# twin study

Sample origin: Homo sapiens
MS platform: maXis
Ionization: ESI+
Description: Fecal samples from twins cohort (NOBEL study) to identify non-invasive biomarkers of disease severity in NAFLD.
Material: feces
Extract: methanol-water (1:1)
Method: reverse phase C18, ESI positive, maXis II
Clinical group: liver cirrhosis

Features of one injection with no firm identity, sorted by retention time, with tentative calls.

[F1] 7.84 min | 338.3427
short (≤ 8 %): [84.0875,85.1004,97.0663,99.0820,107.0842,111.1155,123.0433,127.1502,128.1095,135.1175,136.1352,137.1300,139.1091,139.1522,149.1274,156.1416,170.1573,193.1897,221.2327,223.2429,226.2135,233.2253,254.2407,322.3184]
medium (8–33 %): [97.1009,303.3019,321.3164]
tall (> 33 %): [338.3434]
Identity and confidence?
Precursor loses NH3 to 321.3164. Small ions: 111.1155 C8H15+, 97.1009 C7H13+, 85.1004 C6H13+. No formula scored well. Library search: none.

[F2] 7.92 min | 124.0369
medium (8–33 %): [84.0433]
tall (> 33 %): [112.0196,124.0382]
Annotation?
Ion formula probably C4H7NNaO2+. A better scan would help confirm this.

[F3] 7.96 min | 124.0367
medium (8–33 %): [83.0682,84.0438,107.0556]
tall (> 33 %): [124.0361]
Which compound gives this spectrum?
Ion formula probably C4H7NNaO2+. A better scan would help confirm this.

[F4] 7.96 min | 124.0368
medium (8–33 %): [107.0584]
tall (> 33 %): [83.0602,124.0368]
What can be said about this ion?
Ion formula probably C4H7NNaO2+. A better scan would help confirm this.

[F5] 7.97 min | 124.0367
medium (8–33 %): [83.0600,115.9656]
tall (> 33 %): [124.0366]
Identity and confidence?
Ion formula probably C4H7NNaO2+. A better scan would help confirm this.

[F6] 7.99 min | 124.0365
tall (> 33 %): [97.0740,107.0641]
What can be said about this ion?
Ion formula probably C4H7NNaO2+. A better scan would help confirm this.

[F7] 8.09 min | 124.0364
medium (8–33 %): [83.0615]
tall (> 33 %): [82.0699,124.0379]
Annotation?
Ion formula probably C4H7NNaO2+. A better scan would help confirm this.

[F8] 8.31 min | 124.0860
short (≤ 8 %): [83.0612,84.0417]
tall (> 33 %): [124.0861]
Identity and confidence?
Composition C6H10N3+; not identified further. A better scan would help confirm this.

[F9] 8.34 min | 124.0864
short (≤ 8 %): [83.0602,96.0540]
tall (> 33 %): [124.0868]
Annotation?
Composition C6H10N3+; not identified further. A better scan would help confirm this. Estimated probability 0.98.
Annotated peaks: 83.0602: C4H7N2+ (C2H3N lost); 124.0868: C6H10N3+ precursor

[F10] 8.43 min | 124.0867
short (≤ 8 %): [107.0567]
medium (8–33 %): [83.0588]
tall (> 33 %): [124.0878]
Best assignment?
Ion formula probably C6H10N3+. A better scan would help confirm this.

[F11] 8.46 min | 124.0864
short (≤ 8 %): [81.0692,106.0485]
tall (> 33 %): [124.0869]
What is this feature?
Ion formula probably C6H10N3+. A better scan would help confirm this.

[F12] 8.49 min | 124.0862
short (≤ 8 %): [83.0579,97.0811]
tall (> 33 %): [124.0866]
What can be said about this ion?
Composition C6H10N3+; not identified further. A better scan would help confirm this.

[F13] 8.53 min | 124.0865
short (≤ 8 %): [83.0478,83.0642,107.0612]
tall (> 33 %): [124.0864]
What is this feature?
Likely formula C6H9N3 ([M+H]+, ion C6H10N3+).

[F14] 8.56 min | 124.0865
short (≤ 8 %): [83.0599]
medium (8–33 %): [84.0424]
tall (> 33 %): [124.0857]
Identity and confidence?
Composition C6H10N3+; not identified further.

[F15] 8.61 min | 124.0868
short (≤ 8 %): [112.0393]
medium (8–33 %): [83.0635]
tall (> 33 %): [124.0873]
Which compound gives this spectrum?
Composition C6H10N3+; not identified further. A better scan would help confirm this.

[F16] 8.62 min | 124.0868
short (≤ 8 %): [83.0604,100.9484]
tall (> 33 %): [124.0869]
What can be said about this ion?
Composition C6H10N3+; not identified further. A better scan would help confirm this. Estimated probability 0.98.
Annotated peaks: 83.0604: C4H7N2+ (C2H3N lost); 124.0869: C6H10N3+ precursor

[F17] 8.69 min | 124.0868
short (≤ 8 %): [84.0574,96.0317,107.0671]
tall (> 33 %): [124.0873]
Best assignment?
Ion formula probably C6H10N3+.

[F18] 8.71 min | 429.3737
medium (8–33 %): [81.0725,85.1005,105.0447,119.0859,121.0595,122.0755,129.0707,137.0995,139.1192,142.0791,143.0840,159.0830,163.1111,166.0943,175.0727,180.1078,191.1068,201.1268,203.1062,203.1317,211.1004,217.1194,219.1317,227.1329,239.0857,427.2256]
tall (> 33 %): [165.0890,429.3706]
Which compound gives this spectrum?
Composition C29H49O2+; not identified further. A better scan would help confirm this. Some main peaks are unassigned, so the spectrum may be mixed.

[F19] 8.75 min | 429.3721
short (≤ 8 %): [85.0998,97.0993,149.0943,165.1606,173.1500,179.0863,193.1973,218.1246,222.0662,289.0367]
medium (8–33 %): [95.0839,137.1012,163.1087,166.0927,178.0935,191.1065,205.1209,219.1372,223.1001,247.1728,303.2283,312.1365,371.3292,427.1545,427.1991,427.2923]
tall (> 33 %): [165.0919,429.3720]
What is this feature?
Composition C29H49O2+; not identified further.
